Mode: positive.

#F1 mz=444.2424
Abundant (> 30 %): 426.2268 [C25H32NO5+] 444.2362 [precursor]
Less abundant (10–30 %): 178.0490 [C9H8NO3+] 216.0647 [C12H10NO3+] 242.2110 [C14H28NO2+] 401.2140 427.2290
Low abundance (≤ 10 %): 107.0843 [C8H11+] 133.1016 218.0444 [C11H8NO4+] 218.0816 [C12H12NO3+] 232.1323 [C14H18NO2+] 244.0951 [C14H14NO3+] 265.1517
Interpretation: Ion C25H34NO6+, likely [M+H]+ of C25H33NO6; structure open. It comes off at 6.8 min.
Possible structures for C25H33NO6 [M+H]+ (probability): Chartarlactam K, CC(=O)OC1C(O)CC2(C)C(CCC(C)C23Cc2c(O)cc4c(c2O3)CNC4=O)C1(C)C, p=0.32; not listed, p=0.68

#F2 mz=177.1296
Abundant (> 30 %): 91.0535 [C7H7+] 120.0565 [C8H8O+•] 133.0634 [C9H9O+] 177.1271 [precursor]
Less abundant (10–30 %): 77.0384 [C6H5+] 95.0492 [C6H7O+] 105.0452 105.0713 107.0502 121.0627 133.1019 161.0603
Low abundance (≤ 10 %): 92.0608 117.0674
Interpretation: Ion C12H17O+, likely [M+H]+ of C12H16O; structure open. It comes off at 5.0 min.

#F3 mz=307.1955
Abundant (> 30 %): 91.0546 [C7H7+] 93.0690 [C7H9+] 117.0703 [C9H9+] 119.0847 [C9H11+] 121.0994 129.0700 [C10H9+] 131.0845 [C10H11+] 141.0681 145.1003 [C11H13+] 183.1173 185.1335 270.1101 290.2126
Less abundant (10–30 %): 81.0691 [C6H9+]
Interpretation: Ion formula probably C18H27O4+. This scan alone may not settle the call. It comes off at 3.8 min.

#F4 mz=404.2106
Abundant (> 30 %): 107.0851 [C8H11+] 119.0856 [C9H11+] 189.1639 [C14H21+] 351.1595 [C22H23O4+] 368.1854 [C22H26NO4+] 385.2003 386.2008 402.2273
Less abundant (10–30 %): 133.0998 177.0179 [C9H5O4+] 179.0344 [C9H7O4+] 207.1723 352.1609 369.1805
Interpretation: Ion C22H30NO6+, likely [M+H]+ of C22H29NO6; structure open. It comes off at 5.6 min.

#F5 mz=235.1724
Abundant (> 30 %): 91.0542 [C7H7+] 95.0491 [C6H7O+] 107.0500 [C7H7O+] 111.0795 [C7H11O+] 115.0536 [C9H7+] 119.0848 [C9H11+] 217.0839
Less abundant (10–30 %): 81.0335 [C5H5O+] 81.0684 95.0844 [C7H11+] 107.0854 [C8H11+] 123.0804 [C8H11O+] 161.1326 [C12H17+] 173.0988
Interpretation: Composition C15H23O2+; not identified further. It comes off at 3.9 min.

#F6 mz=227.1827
Abundant (> 30 %): 79.0541 [C6H7+] 91.0537 [C7H7+] 115.0556 119.0844 [C9H11+] 121.1019 128.0607 [C10H8+•] 129.0692 [C10H9+] 131.0858 [C10H11+] 157.1003 [C12H13+] 171.1163 [C13H15+]
Less abundant (10–30 %): 125.0968 142.0755 145.1014 [C11H13+] 185.1315 [C14H17+]
Interpretation: Composition C17H23+; not identified further. This scan alone may not settle the call. It comes off at 5.8 min.

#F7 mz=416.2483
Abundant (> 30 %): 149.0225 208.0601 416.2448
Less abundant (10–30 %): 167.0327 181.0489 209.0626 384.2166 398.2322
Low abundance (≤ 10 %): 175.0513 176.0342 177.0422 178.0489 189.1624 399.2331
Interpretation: Neutral losses: H2O to 398.2322, CH4O to 384.2166. Formula candidates: C19H39NNaO5S+ (93% of fragment height). It comes off at 4.7 min.

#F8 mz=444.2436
Abundant (> 30 %): 398.2321 [C24H32NO4+] 444.2378 [precursor]
Less abundant (10–30 %): 190.0495 [C10H8NO3+] 191.0571 [C10H9NO3+•] 192.0643 [C10H10NO3+] 399.2349
Low abundance (≤ 10 %): 119.0859 133.1011 135.1160 [C10H15+] 162.0313 189.1633 [C14H21+] 193.0626 207.1741 402.2258
Interpretation: Tentatively Stachybotrin H, CC1CCC2C(C)(C)C(O)CCC2(C)C12Cc1c(O)cc3c(c1O2)CN(CC(=O)O)C3=O or a related isomer (C25H33NO6, [M+H]+). Likely class: Isoindoles and derivatives. It comes off at 5.6 min.
Possible structures for C25H33NO6 [M+H]+ (probability): Stachybotrin H, CC1CCC2C(C)(C)C(O)CCC2(C)C12Cc1c(O)cc3c(c1O2)CN(CC(=O)O)C3=O, p=0.37; CC1CCC2C(C)(C)C(O)CCC23Oc2c(c(O)cc4c2CN(CC(=O)O)C4=O)CC13C, p=0.11; not listed, p=0.52

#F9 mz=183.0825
Abundant (> 30 %): 105.0337 [C7H5O+ benzoyl]
Less abundant (10–30 %): 97.9681 113.9627 131.9750
Low abundance (≤ 10 %): 51.0224 [C4H3+] 55.9328 56.9425 72.9372 77.0370 95.0480 [C6H7O+] 106.0381 114.9688 123.1158 159.9672
Interpretation: Likely Benzophenone, O=C(c1ccccc1)c1ccccc1 (C13H10O, [M+H]+). Likely class: Benzene and substituted derivatives. It comes off at 6.8 min.
Possible structures for C13H10O [M+H]+ (probability): Benzophenone, O=C(c1ccccc1)c1ccccc1, p=0.71; 1-phenylhepta-2,4-diyn-1-one, CCC#CC#CC(=O)c1ccccc1, p=0.06; 2-cyclopenta-2,4-dien-1-ylidene-1-phenylethanone, O=C(C=C1C=CC=C1)c1ccccc1, p=0.05; C=C1C=CC=C1C(=O)c1ccccc1 (in silico), p=0.03; not listed, p=0.15

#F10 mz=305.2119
Abundant (> 30 %): 91.0544 [C7H7+] 105.0693 [C8H9+] 117.0702 [C9H9+] 128.0624 129.0696 [C10H9+] 131.0850 [C10H11+] 305.2081 [precursor]
Less abundant (10–30 %): 81.0695 [C6H9+] 133.1018 141.0698 143.0843 [C11H11+] 157.1010 [C12H13+] 159.1163 [C12H15+] 171.1163
Interpretation: Ion formula probably C17H30NaO3+. This ion alone may not settle the call. It comes off at 6.2 min.

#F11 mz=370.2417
Abundant (> 30 %): 178.0493 [C9H8NO3+]
Less abundant (10–30 %): 122.0240 [C6H4NO2+] 124.0392 [C6H6NO2+] 150.0544 [C8H8NO2+] 204.0637 [C11H10NO3+] 234.1117 [C13H16NO3+]
Low abundance (≤ 10 %): 95.0858 [C7H11+] 122.0598 [C7H8NO+] 123.1171 [C9H15+] 147.0432 [C9H7O2+] 163.0389 [C9H7O3+] 179.0554 190.0497 [C10H8NO3+] 232.0961 [C13H14NO3+]
Interpretation: Tentatively Chartarutine B, CC(C)=CCCC(C)=CCCC(C)=CCc1c(O)cc2c(c1O)CNC2=O or a related isomer (C23H31NO3, [M+H]+). It comes off at 6.8 min.
Possible structures for C23H31NO3 [M+H]+ (probability): Chartarutine B, CC(C)=CCCC(C)=CCCC(C)=CCc1c(O)cc2c(c1O)CNC2=O, p=0.23; not listed, p=0.77

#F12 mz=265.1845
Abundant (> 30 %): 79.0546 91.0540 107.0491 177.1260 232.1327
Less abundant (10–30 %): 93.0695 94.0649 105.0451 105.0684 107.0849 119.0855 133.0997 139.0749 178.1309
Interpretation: Not annotated. It comes off at 5.2 min.

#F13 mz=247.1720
Abundant (> 30 %): 91.0540 [C7H7+] 105.0437 105.0697 [C8H9+] 107.0476 107.0872 115.0538 [C9H7+] 119.0859 [C9H11+] 135.1163 [C10H15+] 159.1168 [C12H15+] 161.1327 [C12H17+] 177.1278 [C12H17O+] 179.0711
Less abundant (10–30 %): 79.0547 [C6H7+] 133.1003
Interpretation: Ion C16H23O2+, likely [M+H]+ of C16H22O2; structure open. It comes off at 4.8 min.

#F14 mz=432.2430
Abundant (> 30 %): 222.0757 [C11H12NO4+] 414.2265 [C24H32NO5+] 432.2368 [precursor]
Less abundant (10–30 %): 176.0336 [C9H6NO3+] 178.0495 [C9H8NO3+] 204.0623 223.0786 242.0801 [C14H12NO3+] 415.2303 430.2568
Low abundance (≤ 10 %): 105.0699 [C8H9+] 107.0845 [C8H11+] 135.1170 [C10H15+] 190.0495 [C10H8NO3+]
Interpretation: Ion formula probably C24H34NO6+. It comes off at 4.4 min.
Possible structures for C24H33NO6 [M+H]+ (probability): COC1NC(=O)c2cc(O)c3c(c21)OC1(C3)C(C)CCC2C(C)(C)C(O)C(O)CC21C, p=0.13; not listed, p=0.87

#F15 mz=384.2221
Abundant (> 30 %): 178.0498 [C9H8NO3+] 384.2170 [precursor]
Less abundant (10–30 %): 150.0547 [C8H8NO2+] 179.0573 [C9H9NO3+•]
Low abundance (≤ 10 %): 95.0358 96.0439 [C5H6NO+] 121.1008 122.0233 [C6H4NO2+] 122.0597 [C7H8NO+] 123.0433 123.0676 [C7H9NO+•] 151.0386 151.0619 [C8H9NO2+•] 180.0603
Interpretation: Tentatively Chartarlactam E, CC1CCC2C(C)(C)C(=O)CCC2(C)C12Cc1c(O)cc3c(c1O2)CNC3=O or a related isomer (C23H29NO4, [M+H]+). It comes off at 6.4 min.
Possible structures for C23H29NO4 [M+H]+ (probability): Chartarlactam E, CC1CCC2C(C)(C)C(=O)CCC2(C)C12Cc1c(O)cc3c(c1O2)CNC3=O, p=0.14; CC1CCC2C(C)(C)C(=O)CCC23Oc2c(cc(O)c4c2CNC4=O)CC13C, p=0.08; CC1CCC2C(C)(C)C3OC3CC23Oc2c(c(O)cc4c2CNC4=O)CC13C, p=0.06; not listed, p=0.72

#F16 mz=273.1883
Abundant (> 30 %): 79.0536 [C6H7+] 91.0536 [C7H7+] 93.0703 [C7H9+] 105.0696 [C8H9+] 107.0871 117.0702 [C9H9+] 119.0852 [C9H11+] 129.0687 [C10H9+] 147.0786 157.0995 173.0937 273.1852 [precursor]
Less abundant (10–30 %): 95.0853 [C7H11+] 257.1518 [C17H21O2+]
Interpretation: Ion formula probably C18H25O2+. It comes off at 5.3 min.

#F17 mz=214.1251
Abundant (> 30 %): 130.0644 [C9H8N+] 146.0594 [C9H8NO+] 158.0590 [C10H8NO+]
Less abundant (10–30 %): 69.0696 [C5H9+] 103.0537 [C8H7+] 105.0441 118.0653 [C8H8N+] 159.0625
Low abundance (≤ 10 %): 77.0379 [C6H5+] 91.0542 [C7H7+] 129.0556 131.0690 186.1264 [C13H16N+] 214.1230 [precursor]
Interpretation: Ion C14H16NO+, likely [M+H]+ of C14H15NO; structure open. Likely class: Indoles and derivatives. It comes off at 6.9 min.
Possible structures for C14H15NO [M+H]+ (probability): 6-(3-methylbut-2-enyl)-1H-indole-3-carbaldehyde, CC(C)=CCc1ccc2c(C=O)c[nH]c2c1, p=0.18; CC(C)=CCc1ccc2[nH]cc(C=O)c2c1 (in silico), p=0.03; not listed, p=0.79

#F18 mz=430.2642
Abundant (> 30 %): 430.2585 [precursor]
Less abundant (10–30 %): 204.0651 [C11H10NO3+] 205.0723 [C11H11NO3+•] 222.0757 [C11H12NO4+] 223.0829 [C11H13NO4+•]
Low abundance (≤ 10 %): 135.1165 [C10H15+] 162.0304 176.0699 [C10H10NO2+] 189.1625 [C14H21+] 195.0884 206.0795 [C11H12NO3+] 224.0876 412.2480 [C25H34NO4+] 413.2501
Interpretation: Likely Stachybotramide, CC1CCC2C(C)(C)C(O)CCC2(C)C12Cc1c(O)cc3c(c1O2)CN(CCO)C3=O or a close isomer (C25H35NO5, [M+H]+). It comes off at 5.8 min.
Possible structures for C25H35NO5 [M+H]+ (probability): Stachybotramide, CC1CCC2C(C)(C)C(O)CCC2(C)C12Cc1c(O)cc3c(c1O2)CN(CCO)C3=O, p=0.24; Stachybotrin, CC1CCC2C(C)(C)C(O)CCC2(C)C12Cc1c(O)cc(C3=NCCO3)c(CO)c1O2, p=0.08; Chartarlactam H, CC1CCC2C(C)(C)C(O)CCC2(C)C12Cc1c(O)cc3c(c1O2)C(=O)N(CCO)C3, p=0.05; Spirodihydrobenzofuranlactam II, CC1CCC2C(C)(C)C(O)CCC2(C)C12Cc1c(cc3c(c1O)CN(CCO)C3=O)O2, p=0.05; not listed, p=0.58

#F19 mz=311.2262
Abundant (> 30 %): 79.0543 [C6H7+] 81.0698 [C6H9+] 91.0539 [C7H7+] 93.0698 [C7H9+] 95.0853 [C7H11+] 105.0697 [C8H9+] 107.0850 [C8H11+] 109.1006 [C8H13+] 117.0693 [C9H9+] 119.0850 [C9H11+] 131.0849 [C10H11+] 133.1008 145.1010 [C11H13+] 229.1937 [C17H25+]
Interpretation: Ion formula probably C19H27N4+. It comes off at 6.5 min.

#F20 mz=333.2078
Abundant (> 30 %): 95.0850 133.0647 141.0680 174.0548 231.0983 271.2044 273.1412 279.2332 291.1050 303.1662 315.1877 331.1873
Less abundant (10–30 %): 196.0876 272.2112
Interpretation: Small ions: 95.0850 C7H11+. It comes off at 6.5 min.

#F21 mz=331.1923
Abundant (> 30 %): 331.1879 [precursor]
Less abundant (10–30 %): 269.1887 [C19H25O+]
Low abundance (≤ 10 %): 67.0531 [C5H7+] 95.0839 105.0701 [C8H9+] 123.1156 [C9H15+] 145.1022 149.0993 244.0949 270.1906 275.1594 313.1772 [C20H25O3+] 329.1696 329.2220
Interpretation: Ion formula probably C20H27O4+. It comes off at 5.9 min.

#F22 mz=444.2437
Abundant (> 30 %): 398.2321 [C24H32NO4+] 444.2379 [precursor]
Less abundant (10–30 %): 190.0493 [C10H8NO3+] 191.0568 [C10H9NO3+•] 399.2349
Low abundance (≤ 10 %): 135.1169 [C10H15+] 176.0332 [C9H6NO3+] 189.1633 [C14H21+] 192.0646 [C10H10NO3+] 193.0601 207.1752 [C14H23O+] 402.2269 [C23H32NO5+] 426.2285 [C25H32NO5+] 442.2218
Interpretation: Tentatively Stachybotrin H, CC1CCC2C(C)(C)C(O)CCC2(C)C12Cc1c(O)cc3c(c1O2)CN(CC(=O)O)C3=O or a related isomer (C25H33NO6, [M+H]+). It comes off at 5.5 min.
Possible structures for C25H33NO6 [M+H]+ (probability): Stachybotrin H, CC1CCC2C(C)(C)C(O)CCC2(C)C12Cc1c(O)cc3c(c1O2)CN(CC(=O)O)C3=O, p=0.37; CC1CCC2C(C)(C)C(O)CCC23Oc2c(c(O)cc4c2CN(CC(=O)O)C4=O)CC13C, p=0.11; not listed, p=0.52

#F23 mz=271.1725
Abundant (> 30 %): 79.0551 [C6H7+] 91.0542 [C7H7+] 93.0696 [C7H9+] 95.0841 105.0699 [C8H9+] 107.0854 [C8H11+] 129.0693 [C10H9+] 131.0860 [C10H11+] 133.1019 145.1008 [C11H13+] 157.0972 211.1485 [C16H19+]
Less abundant (10–30 %): 185.1282 199.1485 [C15H19+]
Interpretation: Composition C18H23O2+; not identified further. This scan alone may not settle the call. It comes off at 5.7 min.

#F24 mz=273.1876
Abundant (> 30 %): 79.0543 [C6H7+] 91.0533 [C7H7+] 105.0696 [C8H9+] 107.0843 [C8H11+] 119.0853 [C9H11+] 129.0692 [C10H9+] 131.0846 [C10H11+] 133.0646 [C9H9O+] 133.0977 141.0698 [C11H9+] 145.1004 [C11H13+] 147.0805 [C10H11O+] 169.1003 [C13H13+] 273.1847 [precursor]
Interpretation: Ion formula probably C18H25O2+. It comes off at 5.5 min.

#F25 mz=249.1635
Abundant (> 30 %): 94.0651 [C6H8N+] 105.0446 [C6H5N2+] 128.1069 [C7H14NO+] 139.0755 [C8H11O2+] 156.1019 [C8H14NO2+] 232.1335 [C14H18NO2+]
Less abundant (10–30 %): 92.0495 [C6H6N+] 111.0803 [C7H11O+] 120.0442 [C7H6NO+] 138.0911 [C8H12NO+] 204.1379 [C13H18NO+] 233.1364
Low abundance (≤ 10 %): 83.0854 [C6H11+] 95.0491 [C6H7O+]
Interpretation: Tentatively N'-phenyloctanediamide, NC(=O)CCCCCCC(=O)Nc1ccccc1 (C14H20N2O2, [M+H]+). It comes off at 3.6 min.
Possible structures for C14H20N2O2 [M+H]+ (probability): N'-phenyloctanediamide, NC(=O)CCCCCCC(=O)Nc1ccccc1, p=0.66; not listed, p=0.34

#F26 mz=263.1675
Abundant (> 30 %): 81.0333 [C5H5O+] 91.0550 [C7H7+] 94.0655 95.0485 [C6H7O+] 105.0438 105.0698 [C8H9+] 107.0491 [C7H7O+] 139.0756 [C8H11O2+] 151.0745 [C9H11O2+] 151.1124 [C10H15O+] 177.1259 [C12H17O+] 232.1326 245.1534 [C16H21O2+]
Less abundant (10–30 %): 133.0659
Interpretation: Ion formula probably C16H23O3+. It comes off at 3.9 min.

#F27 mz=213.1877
Abundant (> 30 %): 55.0541 [C4H7+] 69.0698 [C5H9+] 81.0694 [C6H9+] 91.0538 [C7H7+] 93.0698 [C7H9+] 95.0856 [C7H11+] 99.0802 [C6H11O+] 107.0853 [C8H11+] 121.1008 125.0958 [C8H13O+] 135.1163 [C10H15+] 137.1317 [C10H17+] 139.1113 [C9H15O+] 177.1630 [C13H21+]
Interpretation: Composition C13H25O2+; not identified further. It comes off at 4.0 min.
Possible structures (probability): 13-Hydroxytridecanoic acid, O=C(O)CCCCCCCCCCCCO as [M+H-H2O]+, p=0.04; delta-Tridecalactone, CCCCCCCCC1CCCC(=O)O1 as [M+H]+, p=0.04; 8-hydroxytridecanoic acid, CCCCCC(O)CCCCCCC(=O)O as [M+H-H2O]+, p=0.03; not listed, p=0.89

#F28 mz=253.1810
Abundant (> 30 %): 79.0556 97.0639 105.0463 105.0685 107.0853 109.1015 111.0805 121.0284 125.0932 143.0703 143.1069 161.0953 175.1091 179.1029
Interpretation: Small ions: 143.1069 C8H15O2+, 109.1015 C8H13+, 107.0853 C8H11+. It comes off at 3.8 min.

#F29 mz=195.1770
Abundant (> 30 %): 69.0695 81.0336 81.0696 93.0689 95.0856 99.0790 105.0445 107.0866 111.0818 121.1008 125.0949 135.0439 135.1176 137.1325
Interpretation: Small ions: 135.1176 C10H15+. It comes off at 3.8 min.

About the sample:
Species: Stachybotrys
Mass spectrometer: Xevo G2 Q-Tof
Treatment: SAHA (HDAC inhibitor)
Data set: Stachybotrys at
